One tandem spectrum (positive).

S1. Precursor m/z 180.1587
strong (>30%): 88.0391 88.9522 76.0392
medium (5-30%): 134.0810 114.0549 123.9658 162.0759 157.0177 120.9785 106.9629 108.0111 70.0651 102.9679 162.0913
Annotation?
Not annotated. RT = 25.5 min

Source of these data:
Mass spectrometer: Q Exactive HF
Sample: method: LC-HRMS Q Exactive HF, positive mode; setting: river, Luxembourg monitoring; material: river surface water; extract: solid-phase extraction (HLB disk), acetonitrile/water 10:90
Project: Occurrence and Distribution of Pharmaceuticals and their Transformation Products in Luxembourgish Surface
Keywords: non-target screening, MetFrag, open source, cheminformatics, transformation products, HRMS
